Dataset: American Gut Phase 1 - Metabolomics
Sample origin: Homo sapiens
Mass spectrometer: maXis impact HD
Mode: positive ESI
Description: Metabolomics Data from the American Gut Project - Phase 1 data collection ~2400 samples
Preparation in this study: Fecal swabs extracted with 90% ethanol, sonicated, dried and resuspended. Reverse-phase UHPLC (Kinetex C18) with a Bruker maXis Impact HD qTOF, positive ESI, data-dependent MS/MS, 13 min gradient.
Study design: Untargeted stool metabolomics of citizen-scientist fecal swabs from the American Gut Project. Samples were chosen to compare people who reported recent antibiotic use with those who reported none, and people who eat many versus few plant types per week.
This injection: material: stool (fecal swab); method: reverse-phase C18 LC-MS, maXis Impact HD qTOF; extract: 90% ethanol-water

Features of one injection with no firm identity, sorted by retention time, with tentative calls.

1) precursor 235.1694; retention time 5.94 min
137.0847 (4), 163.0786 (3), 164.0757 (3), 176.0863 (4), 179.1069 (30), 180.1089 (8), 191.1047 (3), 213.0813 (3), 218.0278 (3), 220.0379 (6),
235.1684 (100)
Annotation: Ion formula C15H23O2+; adduct and structure open. This scan alone may not settle the call.

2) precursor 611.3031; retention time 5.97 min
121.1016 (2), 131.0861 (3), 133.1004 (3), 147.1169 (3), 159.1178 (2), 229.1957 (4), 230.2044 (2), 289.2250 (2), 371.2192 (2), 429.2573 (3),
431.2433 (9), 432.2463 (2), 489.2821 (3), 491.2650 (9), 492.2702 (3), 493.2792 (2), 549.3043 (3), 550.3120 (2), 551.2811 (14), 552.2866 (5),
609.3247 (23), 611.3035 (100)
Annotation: Tentative composition C29H48NaO12+. This scan alone may not settle the call. Estimated probability 0.81.
Annotated peaks: 121.1016 = C9H13+ | 131.0861 = C10H11+ | 133.1004 = C10H13+ | 147.1169 = C11H15+ | 229.1957 = C17H25+ | 371.2192 = C21H32NaO4+ | 491.2650 = C27H39O8+ | 549.3043 = C28H46NaO9+ (loss of CH2O3) | 551.2811 = C27H44NaO10+ (loss of C2H4O2) | 611.3035 = C29H48NaO12+ (precursor)

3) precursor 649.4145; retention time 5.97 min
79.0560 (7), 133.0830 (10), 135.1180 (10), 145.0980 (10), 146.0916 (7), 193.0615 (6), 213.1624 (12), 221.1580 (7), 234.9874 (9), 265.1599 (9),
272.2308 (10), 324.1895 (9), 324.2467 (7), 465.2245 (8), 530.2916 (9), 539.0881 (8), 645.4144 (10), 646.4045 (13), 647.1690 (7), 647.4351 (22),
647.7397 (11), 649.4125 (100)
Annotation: Ion formula C31H62NaO12+; adduct and structure open. This ion alone may not settle the call.
